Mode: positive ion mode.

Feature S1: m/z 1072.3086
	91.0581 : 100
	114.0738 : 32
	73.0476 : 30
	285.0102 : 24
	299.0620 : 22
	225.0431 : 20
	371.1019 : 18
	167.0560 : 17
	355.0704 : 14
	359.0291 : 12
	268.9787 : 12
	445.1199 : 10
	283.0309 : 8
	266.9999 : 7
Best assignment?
Likely siloxane background ion. Estimated probability 0.95. Elutes at 857 s.

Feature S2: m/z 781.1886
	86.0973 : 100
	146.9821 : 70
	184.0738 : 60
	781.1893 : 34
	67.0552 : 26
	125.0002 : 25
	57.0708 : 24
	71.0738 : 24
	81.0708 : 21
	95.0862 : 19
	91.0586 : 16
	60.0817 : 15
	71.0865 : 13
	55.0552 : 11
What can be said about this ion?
No annotation. Elutes at 860 s.

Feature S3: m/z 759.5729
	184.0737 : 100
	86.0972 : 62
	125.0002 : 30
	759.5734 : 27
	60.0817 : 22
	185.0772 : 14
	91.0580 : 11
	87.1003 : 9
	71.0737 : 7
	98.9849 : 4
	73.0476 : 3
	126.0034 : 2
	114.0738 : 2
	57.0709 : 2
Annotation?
Probably PC 34:2, C42H80NO8P, as [M+H]+. What was isolated is the M+1 isotope of that ion. Estimated probability 0.84. Elutes at 865 s.

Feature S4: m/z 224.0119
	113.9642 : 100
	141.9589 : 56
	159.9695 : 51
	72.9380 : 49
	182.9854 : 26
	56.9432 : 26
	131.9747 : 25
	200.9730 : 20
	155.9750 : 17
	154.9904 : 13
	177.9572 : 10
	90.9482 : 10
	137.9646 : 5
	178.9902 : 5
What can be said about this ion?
Likely inorganic or metal-containing ion. Estimated probability 0.80. Elutes at 849 s.

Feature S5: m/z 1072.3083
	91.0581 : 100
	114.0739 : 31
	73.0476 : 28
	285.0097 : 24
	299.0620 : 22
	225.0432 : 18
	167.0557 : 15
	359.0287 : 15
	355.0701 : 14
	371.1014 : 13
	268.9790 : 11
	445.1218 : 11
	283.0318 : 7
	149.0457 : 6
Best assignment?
Likely siloxane background ion. Estimated probability 0.95. Elutes at 883 s.

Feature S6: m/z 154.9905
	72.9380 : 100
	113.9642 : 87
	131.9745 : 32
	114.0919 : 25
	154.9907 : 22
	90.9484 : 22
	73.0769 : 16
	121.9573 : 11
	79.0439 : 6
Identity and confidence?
Likely inorganic or metal-containing ion. Estimated probability 0.80. Elutes at 858 s.

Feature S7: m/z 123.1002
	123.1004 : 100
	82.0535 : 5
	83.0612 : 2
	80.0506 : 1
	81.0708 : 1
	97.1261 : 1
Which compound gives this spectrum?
Unassigned. Elutes at 858 s.

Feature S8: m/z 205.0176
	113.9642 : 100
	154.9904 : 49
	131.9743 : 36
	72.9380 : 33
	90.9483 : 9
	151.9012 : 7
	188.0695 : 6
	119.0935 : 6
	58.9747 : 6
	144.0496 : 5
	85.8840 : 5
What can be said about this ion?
Likely inorganic or metal-containing ion. Estimated probability 0.80. Elutes at 876 s.

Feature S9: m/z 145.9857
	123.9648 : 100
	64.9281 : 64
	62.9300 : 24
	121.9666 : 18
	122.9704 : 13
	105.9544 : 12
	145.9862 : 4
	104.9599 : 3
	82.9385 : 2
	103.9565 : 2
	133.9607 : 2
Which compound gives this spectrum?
Likely inorganic or metal-containing ion. Estimated probability 0.80. Elutes at 887 s.

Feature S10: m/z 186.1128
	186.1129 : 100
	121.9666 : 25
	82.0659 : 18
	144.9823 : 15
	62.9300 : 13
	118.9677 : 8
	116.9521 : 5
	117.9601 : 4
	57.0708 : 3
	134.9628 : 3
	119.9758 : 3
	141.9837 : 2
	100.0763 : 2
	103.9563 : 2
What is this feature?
Likely inorganic or metal-containing ion. This scan alone may not settle the call. Estimated probability 0.78. Elutes at 866 s.

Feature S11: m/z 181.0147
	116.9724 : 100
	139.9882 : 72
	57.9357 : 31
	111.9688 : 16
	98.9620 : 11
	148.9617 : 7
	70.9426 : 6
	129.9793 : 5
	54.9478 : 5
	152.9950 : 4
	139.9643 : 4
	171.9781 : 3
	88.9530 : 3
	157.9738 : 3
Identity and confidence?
Likely inorganic or metal-containing ion. Estimated probability 0.80. Elutes at 883 s.

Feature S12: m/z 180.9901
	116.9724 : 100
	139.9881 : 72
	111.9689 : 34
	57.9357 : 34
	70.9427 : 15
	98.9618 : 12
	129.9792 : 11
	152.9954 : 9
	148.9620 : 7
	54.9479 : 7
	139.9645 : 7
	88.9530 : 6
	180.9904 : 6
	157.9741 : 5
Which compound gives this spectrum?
Likely inorganic or metal-containing ion. Estimated probability 0.80. Elutes at 853 s.

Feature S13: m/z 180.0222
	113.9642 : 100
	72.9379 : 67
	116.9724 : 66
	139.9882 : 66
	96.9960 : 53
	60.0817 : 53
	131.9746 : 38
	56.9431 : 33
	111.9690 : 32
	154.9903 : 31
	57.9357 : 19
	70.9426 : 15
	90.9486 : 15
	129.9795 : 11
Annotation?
Likely inorganic or metal-containing ion. Estimated probability 0.80. Elutes at 866 s.

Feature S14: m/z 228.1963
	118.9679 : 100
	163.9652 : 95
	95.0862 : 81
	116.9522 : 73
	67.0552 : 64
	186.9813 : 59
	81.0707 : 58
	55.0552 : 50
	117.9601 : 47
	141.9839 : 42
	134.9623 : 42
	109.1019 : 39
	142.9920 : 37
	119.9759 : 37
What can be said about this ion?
The ion is C13H26NO2+. Some main peaks are unassigned, so the spectrum may be mixed. Elutes at 874 s.

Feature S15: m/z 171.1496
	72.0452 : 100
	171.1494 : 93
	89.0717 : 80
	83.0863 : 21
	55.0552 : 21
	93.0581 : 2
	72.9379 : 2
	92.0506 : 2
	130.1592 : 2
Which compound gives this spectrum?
C9H19N2O+; most likely C9H18N2O as [M+H]+. No structure assigned. Estimated probability 0.90. Elutes at 870 s.
Peaks: 171.1494 = C9H19N2O+ precursor | 89.0717 = C3H9N2O+ loss of C6H10 | 83.0863 = C6H11+ loss of C3H8N2O | 72.0452 = C3H6NO+ loss of C6H13N | 55.0552 = C4H7+
Chance of each structure for C9H18N2O [M+H]+: 3-Cyclohexyl-1,1-dimethylurea, CN(C)C(=O)NC1CCCCC1 (28%) | none of these (72%)

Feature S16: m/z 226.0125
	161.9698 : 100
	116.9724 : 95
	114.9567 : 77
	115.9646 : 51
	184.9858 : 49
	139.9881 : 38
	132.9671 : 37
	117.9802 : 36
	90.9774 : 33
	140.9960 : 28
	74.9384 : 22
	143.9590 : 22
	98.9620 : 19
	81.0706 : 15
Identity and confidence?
Likely inorganic or metal-containing ion. Estimated probability 0.80. Elutes at 873 s.

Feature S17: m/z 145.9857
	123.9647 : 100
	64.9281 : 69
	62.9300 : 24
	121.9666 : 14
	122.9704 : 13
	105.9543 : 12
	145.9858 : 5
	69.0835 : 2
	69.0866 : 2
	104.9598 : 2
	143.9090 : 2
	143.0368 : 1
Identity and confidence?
Likely inorganic or metal-containing ion. Estimated probability 0.80. Elutes at 865 s.

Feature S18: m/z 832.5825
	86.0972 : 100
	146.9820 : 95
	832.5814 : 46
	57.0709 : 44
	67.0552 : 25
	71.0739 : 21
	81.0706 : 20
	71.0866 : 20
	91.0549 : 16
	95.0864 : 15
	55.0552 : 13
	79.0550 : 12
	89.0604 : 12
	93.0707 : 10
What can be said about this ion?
C46H84NNaO8P+; most likely C46H84NO8P as [M+Na]+. No structure assigned. Estimated probability 0.81. Elutes at 873 s.
Peaks: 832.5814 = C46H84NNaO8P+ precursor | 146.9820 = C2H5NaO4P+ | 95.0864 = C7H11+ | 93.0707 = C7H9+ | 91.0549 = C7H7+ | 86.0972 = C5H12N+ | 81.0706 = C6H9+ | 79.0550 = C6H7+ | 71.0866 = C5H11+ | 67.0552 = C5H7+ | 57.0709 = C4H9+ | 55.0552 = C4H7+

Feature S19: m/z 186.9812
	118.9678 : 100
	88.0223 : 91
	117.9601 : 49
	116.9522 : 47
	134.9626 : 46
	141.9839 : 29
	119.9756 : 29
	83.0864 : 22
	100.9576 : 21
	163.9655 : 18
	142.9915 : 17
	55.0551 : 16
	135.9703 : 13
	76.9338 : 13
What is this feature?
Likely inorganic or metal-containing ion. Estimated probability 0.80. Elutes at 887 s.

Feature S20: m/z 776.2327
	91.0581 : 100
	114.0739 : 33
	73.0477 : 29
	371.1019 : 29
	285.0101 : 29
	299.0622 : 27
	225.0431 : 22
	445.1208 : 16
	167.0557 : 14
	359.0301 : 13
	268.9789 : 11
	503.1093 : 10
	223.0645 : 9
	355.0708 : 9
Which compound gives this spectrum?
Likely siloxane background ion. Estimated probability 0.95. Elutes at 859 s.

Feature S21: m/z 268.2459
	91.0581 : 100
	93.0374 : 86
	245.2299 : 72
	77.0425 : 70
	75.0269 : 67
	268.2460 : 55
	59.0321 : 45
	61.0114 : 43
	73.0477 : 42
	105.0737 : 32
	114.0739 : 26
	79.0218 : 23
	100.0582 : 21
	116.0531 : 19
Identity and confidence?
Not annotated. Elutes at 868 s.

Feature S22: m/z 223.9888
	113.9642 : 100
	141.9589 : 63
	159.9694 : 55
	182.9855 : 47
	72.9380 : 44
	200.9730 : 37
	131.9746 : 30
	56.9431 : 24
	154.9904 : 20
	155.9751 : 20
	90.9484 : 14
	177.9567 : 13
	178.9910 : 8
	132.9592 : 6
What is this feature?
Likely inorganic or metal-containing ion. Estimated probability 0.80. Elutes at 882 s.

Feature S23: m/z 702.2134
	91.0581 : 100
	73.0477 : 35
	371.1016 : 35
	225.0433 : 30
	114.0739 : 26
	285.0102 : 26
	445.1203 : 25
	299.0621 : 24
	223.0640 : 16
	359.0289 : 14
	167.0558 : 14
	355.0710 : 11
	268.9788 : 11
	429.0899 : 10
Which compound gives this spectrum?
Likely siloxane background ion. Estimated probability 0.95. Elutes at 851 s.

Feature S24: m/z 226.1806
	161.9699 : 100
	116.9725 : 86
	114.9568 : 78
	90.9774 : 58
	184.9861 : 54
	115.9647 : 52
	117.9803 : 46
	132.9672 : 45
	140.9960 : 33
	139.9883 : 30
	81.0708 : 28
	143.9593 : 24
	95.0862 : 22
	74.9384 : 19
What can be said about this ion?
Best ion formula, uncertain: C13H24NO2+. The call may need more than this one scan. Some main peaks are unassigned, so the spectrum may be mixed. Elutes at 868 s.

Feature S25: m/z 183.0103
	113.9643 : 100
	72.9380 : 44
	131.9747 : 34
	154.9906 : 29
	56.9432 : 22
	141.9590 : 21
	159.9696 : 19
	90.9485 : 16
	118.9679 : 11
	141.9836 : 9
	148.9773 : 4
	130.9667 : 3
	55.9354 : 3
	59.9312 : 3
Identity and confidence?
Likely inorganic or metal-containing ion. Estimated probability 0.80. Elutes at 869 s.

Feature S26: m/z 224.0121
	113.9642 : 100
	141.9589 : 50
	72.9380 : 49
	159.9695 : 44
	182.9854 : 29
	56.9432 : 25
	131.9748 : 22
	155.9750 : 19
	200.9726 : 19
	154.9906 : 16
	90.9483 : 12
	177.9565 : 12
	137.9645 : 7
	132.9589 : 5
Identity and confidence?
Likely inorganic or metal-containing ion. Estimated probability 0.80. Elutes at 873 s.

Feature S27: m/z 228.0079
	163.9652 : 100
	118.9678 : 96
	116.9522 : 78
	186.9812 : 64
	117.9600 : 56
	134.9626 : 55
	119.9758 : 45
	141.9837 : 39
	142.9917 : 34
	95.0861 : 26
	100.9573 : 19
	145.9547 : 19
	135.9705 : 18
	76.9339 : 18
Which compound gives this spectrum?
Likely inorganic or metal-containing ion. Estimated probability 0.80. Elutes at 872 s.

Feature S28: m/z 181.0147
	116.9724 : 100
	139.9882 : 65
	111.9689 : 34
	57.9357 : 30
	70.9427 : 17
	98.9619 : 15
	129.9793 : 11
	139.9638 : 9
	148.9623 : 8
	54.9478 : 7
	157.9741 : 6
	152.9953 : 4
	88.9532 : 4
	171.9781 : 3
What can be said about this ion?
Likely inorganic or metal-containing ion. Estimated probability 0.80. Elutes at 853 s.

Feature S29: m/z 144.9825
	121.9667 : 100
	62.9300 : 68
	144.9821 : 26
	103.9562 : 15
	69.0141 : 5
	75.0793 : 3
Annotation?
Likely inorganic or metal-containing ion. Estimated probability 0.80. Elutes at 867 s.

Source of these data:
Organism or sample type: Mus musculus domesticus
Acquired on: Q Exactive
Material: serum
Project: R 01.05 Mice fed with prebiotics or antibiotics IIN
Tags: Mice serum, antibiotics, prebiotics
MassIVE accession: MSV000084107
